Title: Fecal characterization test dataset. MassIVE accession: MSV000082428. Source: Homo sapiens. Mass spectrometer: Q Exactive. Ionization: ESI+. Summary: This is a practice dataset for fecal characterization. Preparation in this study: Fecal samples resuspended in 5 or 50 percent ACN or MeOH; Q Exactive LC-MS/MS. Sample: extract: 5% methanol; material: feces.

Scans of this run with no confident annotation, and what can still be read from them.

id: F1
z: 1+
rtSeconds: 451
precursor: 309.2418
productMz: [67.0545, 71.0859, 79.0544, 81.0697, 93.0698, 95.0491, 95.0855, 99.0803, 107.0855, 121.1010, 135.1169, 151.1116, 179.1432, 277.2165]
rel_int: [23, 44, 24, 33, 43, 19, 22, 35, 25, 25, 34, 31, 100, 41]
A weak lead: FA 18:3;O methyl ester, C19H32O3, [M+H]+. Confidence 0.64.
Assigned peaks: m/z 67.0545 C5H7+ | m/z 71.0859 C5H11+ | m/z 79.0544 C6H7+ | m/z 81.0697 C6H9+ | m/z 93.0698 C7H9+ | m/z 95.0491 C6H7O+ | m/z 95.0855 C7H11+ | m/z 99.0803 C6H11O+ | m/z 107.0855 C8H11+ | m/z 121.1010 C9H13+ | m/z 135.1169 C10H15+ | m/z 151.1116 C10H15O+ | m/z 179.1432 C12H19O+ | m/z 277.2165 C18H29O2+

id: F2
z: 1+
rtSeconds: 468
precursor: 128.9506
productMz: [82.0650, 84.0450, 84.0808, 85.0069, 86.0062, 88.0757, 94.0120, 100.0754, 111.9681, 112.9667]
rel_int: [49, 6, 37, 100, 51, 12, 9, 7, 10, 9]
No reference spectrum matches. No confident formula.

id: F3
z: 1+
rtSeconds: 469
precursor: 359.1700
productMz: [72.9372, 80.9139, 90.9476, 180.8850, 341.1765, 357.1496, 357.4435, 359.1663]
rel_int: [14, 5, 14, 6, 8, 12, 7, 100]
Likely iron adduct ion: FeC17H35O2S+. This scan alone may not settle the call. Confidence 0.75.

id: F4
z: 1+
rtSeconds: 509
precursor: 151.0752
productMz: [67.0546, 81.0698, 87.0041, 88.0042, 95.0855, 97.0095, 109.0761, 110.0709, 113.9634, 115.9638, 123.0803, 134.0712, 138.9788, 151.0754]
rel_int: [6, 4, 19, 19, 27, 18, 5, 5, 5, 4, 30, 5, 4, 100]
Composition C9H11O2+; not identified further.

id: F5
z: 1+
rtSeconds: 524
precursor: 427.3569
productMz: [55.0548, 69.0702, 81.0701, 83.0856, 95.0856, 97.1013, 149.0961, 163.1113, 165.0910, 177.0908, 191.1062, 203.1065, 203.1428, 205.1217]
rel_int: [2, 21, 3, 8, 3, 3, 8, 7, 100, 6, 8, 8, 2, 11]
[M+H]+ of C29H46O2; a weak lead is CC(C)=CCCC(C)=CCCC(C)CCCC1(C)CCc2c(C)c(O)c(C)c(C)c2O1 or something close to it. Class: Prenol lipids. Confidence 0.52.
Structure candidates for C29H46O2 [M+H]+, most likely first: 30% CC(C)=CCCC(C)=CCCC(C)CCCC1(C)CCc2c(C)c(O)c(C)c(C)c2O1 | 70% none of these
Assigned peaks: m/z 69.0702 C5H9+ | m/z 83.0856 C6H11+ | m/z 149.0961 C10H13O+ | m/z 163.1113 C11H15O+ | m/z 165.0910 C10H13O2+ | m/z 177.0908 C11H13O2+ | m/z 191.1062 C12H15O2+ | m/z 203.1065 C13H15O2+ | m/z 205.1217 C13H17O2+

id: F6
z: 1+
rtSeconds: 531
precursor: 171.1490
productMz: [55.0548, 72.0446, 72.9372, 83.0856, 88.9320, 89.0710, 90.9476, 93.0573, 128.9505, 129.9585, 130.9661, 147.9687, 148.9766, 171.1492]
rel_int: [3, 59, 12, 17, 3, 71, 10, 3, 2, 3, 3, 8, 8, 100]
Tentatively 3-Cyclohexyl-1,1-dimethylurea, CN(C)C(=O)NC1CCCCC1 (C9H18N2O, [M+H]+). Confidence 0.59.
Structure candidates for C9H18N2O [M+H]+, most likely first: 59% 3-Cyclohexyl-1,1-dimethylurea, CN(C)C(=O)NC1CCCCC1 | 41% none of these
Assigned peaks: m/z 72.0446 C3H6NO+ | m/z 83.0856 C6H11+ | m/z 89.0710 C3H9N2O+ | m/z 171.1492 precursor

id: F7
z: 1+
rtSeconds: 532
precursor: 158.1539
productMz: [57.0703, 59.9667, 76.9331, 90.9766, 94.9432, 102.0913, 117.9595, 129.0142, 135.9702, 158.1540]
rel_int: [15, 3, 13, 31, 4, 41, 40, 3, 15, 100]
Ion C9H20NO+, likely [M+H]+ of C9H19NO; structure open.

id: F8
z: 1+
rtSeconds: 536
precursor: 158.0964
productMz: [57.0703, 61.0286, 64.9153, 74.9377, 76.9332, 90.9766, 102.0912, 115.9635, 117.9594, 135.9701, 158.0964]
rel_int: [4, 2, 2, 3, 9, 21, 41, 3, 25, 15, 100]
Reads as inorganic or metal-containing ion. This scan alone may not settle the call. Confidence 0.78.

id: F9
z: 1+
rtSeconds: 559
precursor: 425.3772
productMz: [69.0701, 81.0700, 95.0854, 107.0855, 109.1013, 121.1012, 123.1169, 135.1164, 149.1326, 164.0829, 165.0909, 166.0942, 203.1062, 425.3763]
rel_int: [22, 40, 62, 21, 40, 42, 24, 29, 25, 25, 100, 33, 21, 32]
Composition C30H49O+; not identified further. Confidence 1.00.
Assigned peaks: m/z 69.0701 C5H9+ | m/z 81.0700 C6H9+ | m/z 95.0854 C7H11+ | m/z 107.0855 C8H11+ | m/z 109.1013 C8H13+ | m/z 121.1012 C9H13+ | m/z 123.1169 C9H15+ | m/z 135.1164 C10H15+ | m/z 149.1326 C11H17+ | m/z 425.3763 precursor

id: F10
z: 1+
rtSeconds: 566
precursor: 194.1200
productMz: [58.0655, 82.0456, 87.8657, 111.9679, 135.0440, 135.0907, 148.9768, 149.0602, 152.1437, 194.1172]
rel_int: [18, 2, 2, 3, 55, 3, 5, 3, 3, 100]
Ion C11H16NO2+, likely [M+H]+ of C11H15NO2; structure open. Confidence 0.86.
Structure candidates for C11H15NO2 [M+H]+, most likely first: 27% Butyl 4-aminobenzoate, CCCCOC(=O)c1ccc(N)cc1 | 4% pentyl pyridine-4-carboxylate, CCCCCOC(=O)c1ccncc1 | 69% none of these
Assigned peaks: m/z 58.0655 C3H8N+ | m/z 135.0440 C8H7O2+ | m/z 149.0602 C9H9O2+ | m/z 194.1172 precursor

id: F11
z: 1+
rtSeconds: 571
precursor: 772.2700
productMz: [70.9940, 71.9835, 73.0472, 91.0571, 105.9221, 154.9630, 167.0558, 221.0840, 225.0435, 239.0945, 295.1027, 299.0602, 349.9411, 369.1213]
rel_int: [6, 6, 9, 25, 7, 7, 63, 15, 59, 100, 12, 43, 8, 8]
Reads as siloxane background ion. Confidence 0.95.

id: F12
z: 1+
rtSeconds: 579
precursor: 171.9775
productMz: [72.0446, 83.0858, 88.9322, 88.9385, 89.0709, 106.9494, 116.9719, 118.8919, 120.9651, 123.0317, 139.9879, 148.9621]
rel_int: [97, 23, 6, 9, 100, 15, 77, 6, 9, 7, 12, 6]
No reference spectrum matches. No confident formula.

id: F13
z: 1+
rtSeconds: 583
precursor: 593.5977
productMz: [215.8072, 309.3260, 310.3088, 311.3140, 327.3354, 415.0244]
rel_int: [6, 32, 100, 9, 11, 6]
Composition C38H77N2O2+; not identified further. This scan alone may not settle the call.

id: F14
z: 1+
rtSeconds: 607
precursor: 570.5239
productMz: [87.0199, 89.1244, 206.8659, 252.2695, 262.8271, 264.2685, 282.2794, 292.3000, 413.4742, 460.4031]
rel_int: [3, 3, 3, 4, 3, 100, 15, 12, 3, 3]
A weak lead: Cer 38:4;O2, C38H69NO3, [M+H-H2O]+. Confidence 0.55.
Assigned peaks: m/z 264.2685 C18H34N+ | m/z 282.2794 C18H36NO+ | m/z 292.3000 C20H38N+

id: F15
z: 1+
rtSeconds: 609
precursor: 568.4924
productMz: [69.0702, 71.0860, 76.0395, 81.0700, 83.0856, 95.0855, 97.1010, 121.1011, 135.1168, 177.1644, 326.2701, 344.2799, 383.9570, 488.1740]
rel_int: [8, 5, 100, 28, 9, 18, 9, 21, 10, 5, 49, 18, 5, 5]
[M+H]+ of C34H65NO5; a weak lead is CC(C)CCCCCCCCCCCC(=O)OC(CCCCCCCCCCCC(C)C)CC(=O)NCC(=O)O or something close to it. Class: Carboxylic acids and derivatives. Confidence 0.52.
Structure candidates for C34H65NO5 [M+H]+, most likely first: 52% CC(C)CCCCCCCCCCCC(=O)OC(CCCCCCCCCCCC(C)C)CC(=O)NCC(=O)O | 48% none of these
Assigned peaks: m/z 69.0702 C5H9+ | m/z 71.0860 C5H11+ | m/z 76.0395 C2H6NO2+ | m/z 81.0700 C6H9+ | m/z 83.0856 C6H11+ | m/z 95.0855 C7H11+ | m/z 97.1010 C7H13+ | m/z 121.1011 C9H13+ | m/z 135.1168 C10H15+ | m/z 177.1644 C13H21+ | m/z 326.2701 C19H36NO3+ | m/z 344.2799 C19H38NO4+

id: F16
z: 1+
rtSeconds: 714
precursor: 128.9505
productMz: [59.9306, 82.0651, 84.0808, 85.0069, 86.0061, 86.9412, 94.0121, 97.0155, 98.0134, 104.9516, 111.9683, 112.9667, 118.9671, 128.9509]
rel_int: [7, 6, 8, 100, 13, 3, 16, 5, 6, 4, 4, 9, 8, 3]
Reads as inorganic or metal-containing ion. This scan alone may not settle the call. Confidence 0.78.

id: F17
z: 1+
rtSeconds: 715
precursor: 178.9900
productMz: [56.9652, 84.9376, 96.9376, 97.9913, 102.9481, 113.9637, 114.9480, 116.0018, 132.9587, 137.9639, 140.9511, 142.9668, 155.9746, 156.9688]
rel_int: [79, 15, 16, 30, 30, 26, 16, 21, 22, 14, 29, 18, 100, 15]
Reads as inorganic or metal-containing ion. Confidence 0.80.

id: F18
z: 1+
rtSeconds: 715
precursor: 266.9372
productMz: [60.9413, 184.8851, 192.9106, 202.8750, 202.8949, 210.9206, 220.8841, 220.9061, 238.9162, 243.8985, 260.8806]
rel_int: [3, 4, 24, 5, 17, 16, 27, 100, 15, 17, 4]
Reads as inorganic or metal-containing ion. Confidence 0.80.

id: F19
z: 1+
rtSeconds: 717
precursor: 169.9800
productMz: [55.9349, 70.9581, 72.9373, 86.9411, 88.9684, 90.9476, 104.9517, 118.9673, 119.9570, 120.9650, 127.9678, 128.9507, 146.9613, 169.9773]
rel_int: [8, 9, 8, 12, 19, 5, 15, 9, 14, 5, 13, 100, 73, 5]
Reads as inorganic or metal-containing ion. Confidence 0.80.

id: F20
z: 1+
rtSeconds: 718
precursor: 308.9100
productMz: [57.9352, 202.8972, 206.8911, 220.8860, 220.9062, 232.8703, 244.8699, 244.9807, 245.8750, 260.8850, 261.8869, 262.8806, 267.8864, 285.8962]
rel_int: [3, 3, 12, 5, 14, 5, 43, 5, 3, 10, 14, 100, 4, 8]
Reads as inorganic or metal-containing ion. Confidence 0.80.

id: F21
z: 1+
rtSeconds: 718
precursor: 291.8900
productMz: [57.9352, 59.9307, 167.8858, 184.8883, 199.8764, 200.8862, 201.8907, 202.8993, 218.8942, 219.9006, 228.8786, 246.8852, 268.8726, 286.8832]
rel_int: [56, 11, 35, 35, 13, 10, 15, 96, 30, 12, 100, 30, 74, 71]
Reads as inorganic or metal-containing ion. Confidence 0.80.

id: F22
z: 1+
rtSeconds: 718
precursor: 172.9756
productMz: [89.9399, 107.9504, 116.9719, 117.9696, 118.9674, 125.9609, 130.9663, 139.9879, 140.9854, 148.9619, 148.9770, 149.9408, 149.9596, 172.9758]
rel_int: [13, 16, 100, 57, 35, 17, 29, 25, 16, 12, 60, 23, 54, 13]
Reads as inorganic or metal-containing ion. Confidence 0.80.

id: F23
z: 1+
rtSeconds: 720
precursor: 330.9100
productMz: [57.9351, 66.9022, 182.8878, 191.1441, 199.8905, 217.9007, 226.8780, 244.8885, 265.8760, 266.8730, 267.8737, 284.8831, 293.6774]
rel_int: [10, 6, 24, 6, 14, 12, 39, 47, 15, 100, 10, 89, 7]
Reads as inorganic or metal-containing ion. Confidence 0.80.

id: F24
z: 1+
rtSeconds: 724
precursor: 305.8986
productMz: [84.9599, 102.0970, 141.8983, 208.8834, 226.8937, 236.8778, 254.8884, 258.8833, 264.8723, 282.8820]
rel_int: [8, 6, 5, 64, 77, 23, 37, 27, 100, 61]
Reads as inorganic or metal-containing ion. Confidence 0.80.

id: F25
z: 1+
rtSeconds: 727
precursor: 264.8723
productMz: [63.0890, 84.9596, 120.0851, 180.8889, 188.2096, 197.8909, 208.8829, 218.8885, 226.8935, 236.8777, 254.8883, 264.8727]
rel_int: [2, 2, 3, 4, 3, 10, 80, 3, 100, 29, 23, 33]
Reads as inorganic or metal-containing ion. Confidence 0.80.

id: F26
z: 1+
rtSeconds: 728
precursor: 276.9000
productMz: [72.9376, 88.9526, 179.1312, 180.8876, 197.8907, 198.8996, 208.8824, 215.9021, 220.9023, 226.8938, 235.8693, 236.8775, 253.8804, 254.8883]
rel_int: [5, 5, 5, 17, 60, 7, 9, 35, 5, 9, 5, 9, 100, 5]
Reads as inorganic or metal-containing ion. Confidence 0.80.

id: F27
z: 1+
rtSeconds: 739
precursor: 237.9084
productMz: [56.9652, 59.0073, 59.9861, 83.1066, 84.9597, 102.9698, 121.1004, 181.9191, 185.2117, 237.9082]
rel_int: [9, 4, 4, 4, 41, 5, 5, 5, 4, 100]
Reads as inorganic or metal-containing ion. Confidence 0.80.

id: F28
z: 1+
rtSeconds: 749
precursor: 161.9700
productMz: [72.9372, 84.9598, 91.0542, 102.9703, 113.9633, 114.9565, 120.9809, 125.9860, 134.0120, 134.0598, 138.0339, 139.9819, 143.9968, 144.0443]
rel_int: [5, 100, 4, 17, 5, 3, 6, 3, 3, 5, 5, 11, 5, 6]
Reads as inorganic or metal-containing ion. Confidence 0.80.
